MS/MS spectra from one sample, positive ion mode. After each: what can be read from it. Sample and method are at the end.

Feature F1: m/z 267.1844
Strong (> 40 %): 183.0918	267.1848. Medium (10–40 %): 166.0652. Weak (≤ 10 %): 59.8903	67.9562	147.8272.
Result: Candidate ion formulas, none certain: C18H23N2+, score 0.19. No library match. Eluted at 245 s.

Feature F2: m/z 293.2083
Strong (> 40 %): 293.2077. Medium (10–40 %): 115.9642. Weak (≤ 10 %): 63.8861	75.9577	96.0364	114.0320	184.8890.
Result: Tentative composition C16H30NaO3+. Another ion of the same compound would help confirm this. Eluted at 329 s.

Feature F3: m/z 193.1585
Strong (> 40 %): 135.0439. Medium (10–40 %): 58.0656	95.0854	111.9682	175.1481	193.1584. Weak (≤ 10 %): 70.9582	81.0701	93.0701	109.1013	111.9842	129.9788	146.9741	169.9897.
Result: C13H21O+; most likely C13H20O as [M+H]+. No structure assigned. Some main peaks are unassigned, so the spectrum may be mixed. Eluted at 281 s.

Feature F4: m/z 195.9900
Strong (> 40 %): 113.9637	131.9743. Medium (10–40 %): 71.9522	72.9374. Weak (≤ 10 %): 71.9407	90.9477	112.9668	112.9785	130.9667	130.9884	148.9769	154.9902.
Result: Likely inorganic or metal-containing ion. Eluted at 326 s.

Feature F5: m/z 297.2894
Strong (> 40 %): 58.0656 [C3H8N+]	84.0809 [C5H10N+]	123.1166 [C9H15+]	297.2893 [precursor]. Medium (10–40 %): 224.2005 [C14H26NO+ loss of C4H11N]	232.9282	250.9377	280.2631 [C18H34NO+ loss of NH3]. Weak (≤ 10 %): 84.9598	158.1541 [C9H20NO+]	158.9270	186.9227	204.9331.
Result: Tentatively N-(2,2,6,6-tetramethylpiperidin-4-yl)nonanamide, CCCCCCCCC(=O)NC1CC(C)(C)NC(C)(C)C1 (C18H36N2O, [M+H]+). Eluted at 251 s.
Ranked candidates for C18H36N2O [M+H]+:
N-(2,2,6,6-tetramethylpiperidin-4-yl)nonanamide, CCCCCCCCC(=O)NC1CC(C)(C)NC(C)(C)C1: 0.60
CC1(C)CC(OC2CC(C)(C)NC(C)(C)C2)CC(C)(C)N1: 0.04
none of these: 0.36

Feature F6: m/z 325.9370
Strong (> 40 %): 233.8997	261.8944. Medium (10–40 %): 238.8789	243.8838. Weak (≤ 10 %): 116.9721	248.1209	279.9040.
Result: Likely inorganic or metal-containing ion. Eluted at 400 s.

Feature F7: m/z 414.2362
Strong (> 40 %): 414.2358 [precursor]. Medium (10–40 %): 396.2245 [C21H31N3NaO3+ loss of H2O]. Weak (≤ 10 %): 64.9779	103.0753 [C5H11O2+]	155.1318	354.9604.
Result: C21H33N3NaO4+; most likely C21H33N3O4 as [M+Na]+. No structure assigned. Another ion of the same compound would help confirm this. Eluted at 357 s.

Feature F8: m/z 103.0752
Strong (> 40 %): 59.0496 [C3H7O+ loss of C2H4O]. Medium (10–40 %): 62.9295	103.0753 [precursor]. Weak (≤ 10 %): 56.9653	58.0655	84.9599.
Result: C5H11O2+; most likely C5H10O2 as [M+H]+. No structure assigned. Eluted at 342 s.

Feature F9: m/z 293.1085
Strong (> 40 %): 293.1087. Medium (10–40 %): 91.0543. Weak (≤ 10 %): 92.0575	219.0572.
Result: C19H17OP, seen as [M+H]+; assigned to Benzyldiphenylphosphine oxide, O=P(Cc1ccccc1)(c1ccccc1)c1ccccc1. Eluted at 291 s.

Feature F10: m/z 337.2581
Strong (> 40 %): 103.0753 [C5H11O2+]. Medium (10–40 %): 59.0496 [C3H7O+]	87.0442 [C4H7O2+]. Weak (≤ 10 %): 55.0547 [C4H7+]	57.0704 [C4H9+]	101.0961 [C6H13O+]	119.0702 [C5H11O3+].
Result: C17H37O6+; most likely C17H36O6 as [M+H]+. No structure assigned. Eluted at 344 s.
Ranked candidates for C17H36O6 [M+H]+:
CCCCOCCOCCOCOCCOCCOCCCC: 0.47
CC(C)COCCOCCOCOCCOCCOCC(C)C: 0.12
none of these: 0.41

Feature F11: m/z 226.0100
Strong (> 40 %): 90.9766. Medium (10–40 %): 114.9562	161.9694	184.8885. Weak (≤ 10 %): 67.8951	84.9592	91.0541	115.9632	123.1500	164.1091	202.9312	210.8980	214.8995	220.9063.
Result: Likely inorganic or metal-containing ion. Eluted at 388 s.

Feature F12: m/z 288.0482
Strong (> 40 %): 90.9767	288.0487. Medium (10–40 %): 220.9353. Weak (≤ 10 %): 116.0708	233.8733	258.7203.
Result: Tentative composition C8H19NO4PS2+. Eluted at 324 s.

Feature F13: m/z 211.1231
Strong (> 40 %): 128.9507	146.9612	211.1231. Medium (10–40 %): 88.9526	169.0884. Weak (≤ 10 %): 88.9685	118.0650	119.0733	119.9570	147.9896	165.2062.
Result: Tentative composition C14H15N2+. The call may need more than this one scan. Some main peaks are unassigned, so the spectrum may be mixed. Eluted at 271 s.

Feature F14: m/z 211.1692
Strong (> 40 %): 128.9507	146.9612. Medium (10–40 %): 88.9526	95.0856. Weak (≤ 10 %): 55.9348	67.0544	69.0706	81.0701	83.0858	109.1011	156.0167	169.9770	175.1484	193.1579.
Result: Tentative composition C13H23O2+. Some main peaks are unassigned, so the spectrum may be mixed. Eluted at 279 s.

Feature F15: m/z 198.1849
Strong (> 40 %): 83.0856 [C6H11+]	115.9641	163.1481 [C12H19+ loss of H2O + NH3]	198.1850 [precursor]. Medium (10–40 %): 55.0547 [C4H7+]	69.0701 [C5H9+]	74.0966 [C4H12N+]	81.0700 [C6H9+]	91.0542 [C7H7+]	97.1011 [C7H13+]	100.0757 [C5H10NO+ loss of C7H14]	107.0855 [C8H11+ loss of C4H13NO]	133.9748	181.1589 [C12H21O+ loss of NH3].
Result: The ion is C12H24NO+. Eluted at 260 s.

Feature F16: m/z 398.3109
Strong (> 40 %): 59.0496 [C3H7O+]	103.0753 [C5H11O2+]	147.1015 [C7H15O3+]. Medium (10–40 %): 87.0441 [C4H7O2+]	89.0597 [C4H9O2+]	145.1224 [C8H17O2+]	163.0965 [C7H15O4+]. Weak (≤ 10 %): 57.0704 [C4H9+]	77.0599	101.0961 [C6H13O+]	163.1330.
Result: C19H44NO7+; most likely C19H40O7 as [M+NH4]+. No structure assigned. Eluted at 340 s.

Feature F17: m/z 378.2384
Strong (> 40 %): 57.0703 [C4H9+]	378.2387 [precursor]. Medium (10–40 %): 102.0914 [C5H12NO+]	294.1812 [C15H24N3O3+ loss of C5H8O]. Weak (≤ 10 %): 83.0903	109.0398 [C5H5N2O+]	193.0978 [C10H13N2O2+]	210.1241 [C10H16N3O2+]	211.1078 [C10H15N2O3+].
Result: C20H32N3O4+; most likely C20H31N3O4 as [M+H]+. No structure assigned. Eluted at 282 s.

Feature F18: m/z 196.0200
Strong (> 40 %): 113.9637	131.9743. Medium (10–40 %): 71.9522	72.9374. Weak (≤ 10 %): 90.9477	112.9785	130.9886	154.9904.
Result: Likely inorganic or metal-containing ion. Eluted at 299 s.

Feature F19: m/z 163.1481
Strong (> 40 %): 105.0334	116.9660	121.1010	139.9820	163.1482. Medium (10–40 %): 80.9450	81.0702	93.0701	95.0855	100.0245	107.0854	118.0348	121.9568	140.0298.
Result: The ion is C12H19+. This scan alone may not settle the call. Some main peaks are unassigned, so the spectrum may be mixed. Eluted at 260 s.

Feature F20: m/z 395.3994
Strong (> 40 %): 58.0656 [C3H8N+]	84.0808 [C5H10N+]	123.1168 [C9H15+]	395.3994 [precursor]. Medium (10–40 %): 322.3104 [C21H40NO+ loss of C4H11N]. Weak (≤ 10 %): 81.0699 [C6H9+]	256.2629 [C16H34NO+]	378.3743 [C25H48NO+ loss of NH3].
Result: [M+H]+ of C25H50N2O; probably N-(2,2,6,6-tetramethylpiperidin-4-yl)hexadecanamide, CCCCCCCCCCCCCCCC(=O)NC1CC(C)(C)NC(C)(C)C1 or a near isomer. Class: Fatty Acyls. Eluted at 390 s.
Ranked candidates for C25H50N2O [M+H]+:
N-(2,2,6,6-tetramethylpiperidin-4-yl)hexadecanamide, CCCCCCCCCCCCCCCC(=O)NC1CC(C)(C)NC(C)(C)C1: 0.71
none of these: 0.29

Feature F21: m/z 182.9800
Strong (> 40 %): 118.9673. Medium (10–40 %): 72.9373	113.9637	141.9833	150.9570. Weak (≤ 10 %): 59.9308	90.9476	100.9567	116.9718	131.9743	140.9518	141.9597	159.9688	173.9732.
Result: Likely inorganic or metal-containing ion. Eluted at 276 s.

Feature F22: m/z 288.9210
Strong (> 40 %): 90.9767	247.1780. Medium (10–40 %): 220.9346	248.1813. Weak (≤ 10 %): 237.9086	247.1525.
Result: Likely inorganic or metal-containing ion. This scan alone may not settle the call. Eluted at 289 s.

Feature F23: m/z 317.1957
Strong (> 40 %): 155.0702 [C8H11O3+]. Medium (10–40 %): 128.1073	156.1019. Weak (≤ 10 %): 83.0494 [C5H7O+]	83.8716	111.0443 [C6H7O2+]	173.0801 [C8H13O4+]	270.9042	317.1958 [precursor].
Result: Tentative composition C16H29O6+. Eluted at 266 s.

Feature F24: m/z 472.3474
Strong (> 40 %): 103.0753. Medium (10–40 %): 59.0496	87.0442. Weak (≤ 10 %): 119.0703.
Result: No confident formula. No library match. Eluted at 342 s.

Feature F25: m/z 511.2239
Strong (> 40 %): 119.0856 [C9H11+]. Medium (10–40 %): 83.0493 [C5H7O+]	91.0542 [C7H7+]	215.0469 [C9H12O4P+]	393.1454 [C20H26O6P+]. Weak (≤ 10 %): 71.0494 [C4H7O+]	80.9439	175.0147 [C6H8O4P+]	177.9101	255.0801	275.0680 [C11H16O6P+]	294.0117	389.0340	511.2271 [precursor].
Result: Tentative composition C29H36O6P+. Eluted at 374 s.
Ranked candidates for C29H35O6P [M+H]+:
CC(C)(c1ccccc1)c1ccc(OP2(=O)OCC(CO)(CO)CO2)c(C(C)(C)c2ccccc2)c1 (in silico): 0.10
none of these: 0.90

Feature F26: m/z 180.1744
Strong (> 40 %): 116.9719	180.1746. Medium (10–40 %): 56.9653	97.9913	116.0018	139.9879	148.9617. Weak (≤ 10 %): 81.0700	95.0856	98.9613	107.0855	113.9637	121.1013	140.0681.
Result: The ion is C12H22N+. Possibly formed in the source. Some main peaks are unassigned, so the spectrum may be mixed. Eluted at 260 s.

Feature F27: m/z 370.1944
Strong (> 40 %): 370.1945 [precursor]. Medium (10–40 %): 285.0919 [C15H15N3OS+•]	286.0997 [C15H16N3OS+ loss of C6H12]. Weak (≤ 10 %): 118.0127	355.1728.
Result: Tentative composition C21H28N3OS+. Eluted at 283 s.

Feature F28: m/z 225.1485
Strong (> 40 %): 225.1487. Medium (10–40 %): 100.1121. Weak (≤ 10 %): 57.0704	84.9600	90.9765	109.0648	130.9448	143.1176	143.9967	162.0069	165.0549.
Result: Tentative composition C13H21O3+. Another ion of the same compound would help confirm this. Eluted at 287 s.

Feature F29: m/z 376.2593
Strong (> 40 %): 376.2594 [precursor]. Medium (10–40 %): 57.0703 [C4H9+]	209.1280 [C11H17N2O2+]	302.1846. Weak (≤ 10 %): 114.8718	143.0625	150.9437	218.1293 [C12H16N3O+]	275.1750 [C16H23N2O2+]	291.3287	292.2016 [C16H26N3O2+ loss of C5H8O]	293.1857 [C16H25N2O3+ loss of C5H9N]	299.0602.
Result: The ion is C21H34N3O3+. Eluted at 318 s.

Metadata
Instrument: Q Exactive
Study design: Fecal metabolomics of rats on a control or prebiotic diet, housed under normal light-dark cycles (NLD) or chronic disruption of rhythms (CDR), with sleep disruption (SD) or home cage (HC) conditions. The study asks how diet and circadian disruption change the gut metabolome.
Sample metadata: run type: blank
Data set: ONR Primary - Rat - fecal
Accession: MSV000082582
